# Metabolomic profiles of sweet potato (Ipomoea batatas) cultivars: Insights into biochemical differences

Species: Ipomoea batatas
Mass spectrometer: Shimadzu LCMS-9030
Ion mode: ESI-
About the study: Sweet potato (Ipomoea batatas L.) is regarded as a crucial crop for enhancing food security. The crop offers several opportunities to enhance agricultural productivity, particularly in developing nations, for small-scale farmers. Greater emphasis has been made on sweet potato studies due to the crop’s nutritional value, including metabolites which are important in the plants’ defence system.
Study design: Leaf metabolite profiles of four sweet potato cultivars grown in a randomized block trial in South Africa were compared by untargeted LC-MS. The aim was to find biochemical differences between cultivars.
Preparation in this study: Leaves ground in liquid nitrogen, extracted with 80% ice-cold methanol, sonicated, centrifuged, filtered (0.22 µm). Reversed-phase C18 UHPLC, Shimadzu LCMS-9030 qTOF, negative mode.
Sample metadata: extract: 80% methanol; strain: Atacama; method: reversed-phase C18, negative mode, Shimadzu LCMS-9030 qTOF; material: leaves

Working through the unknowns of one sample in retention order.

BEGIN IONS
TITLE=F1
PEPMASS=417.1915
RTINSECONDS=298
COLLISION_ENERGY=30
341.1405 100 C20H21O5-
283.1334 50 C18H19O3-
172.0544 41
201.0537 30
217.0493 24
343.1576 22
283.0636 20
END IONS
Ion formula C23H29O7-; adduct and structure open. This scan alone may not settle the call.

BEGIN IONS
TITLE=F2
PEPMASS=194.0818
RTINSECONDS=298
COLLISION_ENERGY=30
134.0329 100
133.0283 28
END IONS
C10H12NO3-; most likely C10H13NO3 as [M-H]-. No structure assigned. Much of the strong signal is not assigned to this ion.

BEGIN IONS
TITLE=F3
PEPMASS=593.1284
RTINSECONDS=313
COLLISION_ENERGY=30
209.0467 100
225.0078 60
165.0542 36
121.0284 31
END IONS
Ion formula C30H25O13-; adduct and structure open. This scan alone may not settle the call. The spectrum may be mixed.

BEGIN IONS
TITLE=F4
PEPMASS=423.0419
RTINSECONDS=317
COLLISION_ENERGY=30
328.0602 100
313.0361 87 C16H9O7-
343.0826 32 C18H15O7-
END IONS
C18H15O10S-; most likely C18H16O10S as [M-H]-. No structure assigned. Likely class: Flavonoids.
Structure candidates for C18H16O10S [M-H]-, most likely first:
  Mikanin 3-O-sulfate, COc1ccc(-c2oc3cc(OC)c(OC)c(O)c3c(=O)c2OS(=O)(=O)O)cc1, p=0.06
  Quercetin 7,3',4'-trimethyl ether 3-sulfate, COc1cc(O)c2c(=O)c(OS(=O)(=O)O)c(-c3ccc(OC)c(OC)c3)oc2c1, p=0.04
  COc1ccc(-c2oc3cc(OS(=O)(=O)O)c(OC)c(O)c3c(=O)c2OC)cc1 (in silico), p=0.04
  other, p=0.86

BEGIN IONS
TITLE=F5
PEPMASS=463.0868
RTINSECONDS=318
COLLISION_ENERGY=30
300.0277 100 C15H8O7-•
301.0328 31
END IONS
Likely Hyperoside, O=c1c(OC2OC(CO)C(O)C(O)C2O)c(-c2ccc(O)c(O)c2)oc2cc(O)cc(O)c12 or a close isomer (C21H20O12, [M-H]-).
Structure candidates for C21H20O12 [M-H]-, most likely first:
  Hyperoside, O=c1c(OC2OC(CO)C(O)C(O)C2O)c(-c2ccc(O)c(O)c2)oc2cc(O)cc(O)c12, p=0.28
  Isoquercitroside, O=c1c(OC2OC(C(O)CO)C(O)C2O)c(-c2ccc(O)c(O)c2)oc2cc(O)cc(O)c12, p=0.09
  other, p=0.63

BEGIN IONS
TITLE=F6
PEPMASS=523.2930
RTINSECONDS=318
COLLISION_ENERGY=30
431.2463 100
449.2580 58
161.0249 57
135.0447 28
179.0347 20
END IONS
Ranked ion formulas (unconfirmed): C29H39N4O5- (100% of fragment height).

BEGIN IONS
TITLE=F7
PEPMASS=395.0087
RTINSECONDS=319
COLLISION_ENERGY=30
315.0495 100 C16H11O7-
165.0188 89 C8H5O4-
END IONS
C16H11O10S-; most likely C16H12O10S as [M-H]-. No structure assigned. Likely class: Flavonoids.
Structure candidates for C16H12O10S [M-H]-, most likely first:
  COc1cc(O)c2c(=O)c(O)c(-c3ccc(O)c(OS(=O)(=O)O)c3)oc2c1 (in silico), p=0.11
  Rhamnetin 3-O-sulfate, COc1cc(O)c2c(=O)c(OS(=O)(=O)O)c(-c3ccc(O)c(O)c3)oc2c1, p=0.07
  COc1cc(O)c2c(=O)c(O)c(-c3ccc(OS(=O)(=O)O)c(O)c3)oc2c1 (in silico), p=0.05
  other, p=0.77

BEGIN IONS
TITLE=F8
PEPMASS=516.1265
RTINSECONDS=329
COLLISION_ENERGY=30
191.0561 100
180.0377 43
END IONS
[M-H]- of C25H24O12; best candidate, uncertain: 3,4-di-O-caffeoylquinic acid, O=C(C=Cc1ccc(O)c(O)c1)OC1CC(O)(C(=O)O)CC(O)C1OC(=O)C=Cc1ccc(O)c(O)c1. Likely class: Organooxygen compounds. What was isolated is the M+1 isotope of that ion.

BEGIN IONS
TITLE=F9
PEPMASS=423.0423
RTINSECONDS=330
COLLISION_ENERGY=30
328.0586 100 C17H12O7-•
313.0336 59
343.0849 25
END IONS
C18H15O10S-; most likely C18H16O10S as [M-H]-. No structure assigned. Likely class: Flavonoids.
Structure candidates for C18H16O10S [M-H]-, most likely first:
  Mikanin 3-O-sulfate, COc1ccc(-c2oc3cc(OC)c(OC)c(O)c3c(=O)c2OS(=O)(=O)O)cc1, p=0.06
  Quercetin 7,3',4'-trimethyl ether 3-sulfate, COc1cc(O)c2c(=O)c(OS(=O)(=O)O)c(-c3ccc(OC)c(OC)c3)oc2c1, p=0.04
  COc1ccc(-c2oc3cc(OS(=O)(=O)O)c(OC)c(O)c3c(=O)c2OC)cc1 (in silico), p=0.04
  other, p=0.86

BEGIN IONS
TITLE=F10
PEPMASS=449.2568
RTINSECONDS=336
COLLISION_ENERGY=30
161.0237 100 C9H5O3-
135.0443 18 C8H7O2-
133.0282 14
END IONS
C25H37O7-; most likely C25H38O7 as [M-H]-. No structure assigned. Likely class: Cinnamic acids and derivatives.

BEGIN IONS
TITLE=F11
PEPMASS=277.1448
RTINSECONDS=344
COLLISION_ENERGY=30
205.1596 100 C14H21O-
130.9405 8
END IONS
C16H21O4-; most likely C16H22O4 as [M-H]-. No structure assigned. This scan alone may not settle the call.
Structure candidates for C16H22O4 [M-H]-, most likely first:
  CC1(C)CCCC2(C)C3C(=CCC12)C(=O)OC3OC=O, p=0.11
  Octyl hydrogen phthalate, CCCCCCCCOC(=O)c1ccccc1C(=O)O, p=0.03
  CC1=C(C(=O)C(=O)O)C(C)(C=O)CC2CC(C)(C)CC12, p=0.03
  other, p=0.83

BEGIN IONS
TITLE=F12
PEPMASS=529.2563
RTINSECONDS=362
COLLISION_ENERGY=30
461.2540 100 C26H37O7-
429.2279 19 C25H33O6-
179.0333 11
175.0381 9
293.2110 7 C18H29O3-
161.0224 6
END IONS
Best ion formula, uncertain: C27H42ClO8-. Another ion of the same compound would help confirm this.

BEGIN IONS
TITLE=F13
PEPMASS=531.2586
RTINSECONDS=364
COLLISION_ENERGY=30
461.2550 100 C26H37O7-
463.2661 56
249.1857 24 C16H25O2-
429.2281 14 C25H33O6-
339.0532 13
END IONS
Best ion formula, uncertain: C27H40NaO9-. Another ion of the same compound would help confirm this.

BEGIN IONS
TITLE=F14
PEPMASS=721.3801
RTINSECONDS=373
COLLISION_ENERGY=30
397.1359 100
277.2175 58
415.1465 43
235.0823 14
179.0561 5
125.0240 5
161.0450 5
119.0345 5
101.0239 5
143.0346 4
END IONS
Ranked ion formulas (unconfirmed): C38H57O13- (98% of fragment height). Top candidate: [M-H]- of C38H58O13. Under C38H57O13-: peaks explained: 415.1465 C15H27O13-, 397.1359 C15H25O12-, 277.2175 C18H29O2-, 235.0823 C9H15O7-, 179.0561 C6H11O6-, 161.0450 C6H9O5-, 143.0346 C6H7O4-, 125.0240 C6H5O3-, 119.0345 C4H7O4-, 101.0239 C4H5O3-. The spectrum may be mixed.

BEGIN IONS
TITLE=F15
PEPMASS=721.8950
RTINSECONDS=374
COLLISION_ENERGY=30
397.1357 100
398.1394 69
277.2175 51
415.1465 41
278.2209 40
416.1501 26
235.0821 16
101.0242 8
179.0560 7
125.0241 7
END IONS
By mass alone: 101.0242 C4H5O3-. The spectrum may be mixed.

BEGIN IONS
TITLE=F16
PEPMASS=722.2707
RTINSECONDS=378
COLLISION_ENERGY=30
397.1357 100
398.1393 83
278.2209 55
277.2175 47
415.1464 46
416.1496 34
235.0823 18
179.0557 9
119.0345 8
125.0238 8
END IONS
Reads as multiply charged ion. Another ion of the same compound would help confirm this. The spectrum may be mixed.

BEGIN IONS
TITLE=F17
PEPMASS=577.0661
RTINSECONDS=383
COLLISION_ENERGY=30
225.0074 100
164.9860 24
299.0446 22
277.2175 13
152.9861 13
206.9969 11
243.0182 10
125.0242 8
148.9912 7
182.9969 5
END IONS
By mass alone: 125.0242 C6H5O3-. Ranked ion formulas (unconfirmed): C25H21O14S- (92% of fragment height). The spectrum may be mixed.

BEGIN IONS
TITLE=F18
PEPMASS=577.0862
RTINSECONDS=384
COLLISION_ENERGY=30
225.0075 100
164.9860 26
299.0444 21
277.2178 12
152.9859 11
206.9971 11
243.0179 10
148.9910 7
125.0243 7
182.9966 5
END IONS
By mass alone: 125.0243 C6H5O3-. Ranked ion formulas (unconfirmed): C22H25O16S- (92% of fragment height). The spectrum may be mixed.

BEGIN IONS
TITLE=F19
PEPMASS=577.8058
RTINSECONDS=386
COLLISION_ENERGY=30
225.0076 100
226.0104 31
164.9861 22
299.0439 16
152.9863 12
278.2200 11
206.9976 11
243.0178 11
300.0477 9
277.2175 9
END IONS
Reads as multiply charged ion. Another ion of the same compound would help confirm this. The spectrum may be mixed.

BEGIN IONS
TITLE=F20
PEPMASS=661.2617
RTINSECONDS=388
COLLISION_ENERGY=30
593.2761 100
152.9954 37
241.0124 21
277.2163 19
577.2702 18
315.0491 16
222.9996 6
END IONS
Best ion formula, uncertain: C28H47NaO14P-. Another ion of the same compound would help confirm this.

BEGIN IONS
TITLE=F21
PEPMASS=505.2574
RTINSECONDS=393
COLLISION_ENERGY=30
277.2176 100 C18H29O2-
152.9945 6
END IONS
Lipid LPG 18:3 (C24H43O9P, [M-H]-); chains and positions are not fixed.

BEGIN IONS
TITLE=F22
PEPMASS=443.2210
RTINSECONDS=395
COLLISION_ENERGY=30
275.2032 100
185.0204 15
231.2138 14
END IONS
Ion formula C22H36O7P-; adduct and structure open. This scan alone may not settle the call.

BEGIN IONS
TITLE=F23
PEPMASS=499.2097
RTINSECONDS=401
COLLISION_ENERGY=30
152.9955 100
271.2277 13 C16H31O3-
171.0053 6
END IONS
Probably LPA 18:3, C21H37O7P, as [M-H+HCOONa]-. Another ion of the same compound would help confirm this.

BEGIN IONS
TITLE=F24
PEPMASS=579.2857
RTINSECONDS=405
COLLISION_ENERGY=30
579.2856 100 C27H47O11S- (precursor)
225.0076 13 C6H9O7S-
164.9861 3 C4H5O5S-
299.0443 3 C9H15O9S-
279.2335 2 C18H31O2-
152.9860 1 C3H5O5S-
243.0187 1 C6H11O8S-
206.9969 1 C6H7O6S-
125.0243 1 C6H5O3-
148.9914 1 C4H5O4S-
END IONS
Probably SQMG 18:2, C27H48O11S, as [M-H]-.

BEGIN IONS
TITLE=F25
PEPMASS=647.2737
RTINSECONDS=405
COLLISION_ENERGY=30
579.2852 100 C27H47O11S-
END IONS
A weak lead: SQMG 18:2, C27H48O11S, [M-H+HCOONa]-. Another ion of the same compound would help confirm this.

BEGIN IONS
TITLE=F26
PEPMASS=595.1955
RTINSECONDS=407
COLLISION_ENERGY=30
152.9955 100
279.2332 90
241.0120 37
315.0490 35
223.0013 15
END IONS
Ranked ion formulas (unconfirmed): C28H36O12P- (100% of fragment height). Top candidate: [M-H]- of C28H37O12P. Under C28H36O12P-: main product ions: 315.0490 C9H16O10P-, 279.2332 C18H31O2-, 241.0120 C6H10O8P-, 223.0013 C6H8O7P-, 152.9955 C3H6O5P-. The spectrum may be mixed.

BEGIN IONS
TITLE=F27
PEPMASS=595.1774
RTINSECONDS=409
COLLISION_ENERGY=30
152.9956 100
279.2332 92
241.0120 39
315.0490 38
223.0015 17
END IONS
Ranked ion formulas (unconfirmed): C31H32O10P- (100% of fragment height). The spectrum may be mixed.

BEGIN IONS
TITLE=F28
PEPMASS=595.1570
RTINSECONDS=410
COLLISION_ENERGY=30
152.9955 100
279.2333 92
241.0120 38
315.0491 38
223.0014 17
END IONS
Ranked ion formulas (unconfirmed): C27H32O13P- (100% of fragment height). The spectrum may be mixed.

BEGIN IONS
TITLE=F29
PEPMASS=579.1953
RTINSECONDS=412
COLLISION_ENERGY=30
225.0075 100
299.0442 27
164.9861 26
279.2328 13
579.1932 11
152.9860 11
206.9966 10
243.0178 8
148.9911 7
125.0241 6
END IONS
Ranked ion formulas (unconfirmed): C23H36N2O13P- (100% of fragment height). The spectrum may be mixed.

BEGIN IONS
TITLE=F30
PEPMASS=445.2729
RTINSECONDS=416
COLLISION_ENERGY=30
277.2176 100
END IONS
Ranked ion formulas (unconfirmed): C23H42O6P- (100% of fragment height). Top candidate: [M-H]- of C23H43O6P. The spectrum may be mixed.

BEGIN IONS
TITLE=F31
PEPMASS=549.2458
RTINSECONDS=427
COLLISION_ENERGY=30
245.0432 100
253.2167 66 C16H29O2-
152.9954 58
481.2576 51 C22H42O9P-
277.2184 15 C18H29O2-
381.2926 13
227.0333 12
END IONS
Probably LPG 16:1, C22H43O9P, as [M-H+HCOONa]-. Another ion of the same compound would help confirm this.

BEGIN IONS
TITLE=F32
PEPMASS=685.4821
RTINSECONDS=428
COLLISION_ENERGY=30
279.2335 100 C18H31O2-
255.2330 26 C16H31O2-
481.2587 7
685.4824 7 C38H70O8P- (precursor)
423.2512 6 C20H40O7P-
END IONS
[M-H]- of C38H71O8P; a weak lead is CCCCCCCC=CCCCCCCCC(=O)OCC(COP(=O)(O)OC)OC(=O)CCCCCCCC=CCCCCCCC or something close to it. Likely class: Glycerophospholipids.
Structure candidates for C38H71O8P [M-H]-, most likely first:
  CCCCCC=CCC=CCCCCCCCC(=O)OCC(COP(=O)(O)OC)OC(=O)CCCCCCCCCCCCCCC (in silico), p=0.13
  CCCCCCC=CCCCCCCCC(=O)OCC(COP(=O)(O)OC)OC(=O)CCCCCCCC=CCCCCCCCC, p=0.11
  CCCCCCCC=CCCCCCCCC(=O)OCC(COP(=O)(O)OC)OC(=O)CCCCCCCC=CCCCCCCC, p=0.04
  other, p=0.72

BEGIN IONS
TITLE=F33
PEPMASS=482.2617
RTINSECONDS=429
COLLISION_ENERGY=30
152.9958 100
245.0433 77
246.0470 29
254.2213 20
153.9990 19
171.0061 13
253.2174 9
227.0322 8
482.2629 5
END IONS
Probably LPG 16:1, C22H43O9P, as [M-H]-. What was isolated is the M+1 isotope of that ion.

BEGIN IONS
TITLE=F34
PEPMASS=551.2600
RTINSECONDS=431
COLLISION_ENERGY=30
255.2337 100 C16H31O2-
483.2748 14
152.9960 14
END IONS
Probably LPG 16:0, C22H45O9P, as [M-H+HCOONa]-. Another ion of the same compound would help confirm this.
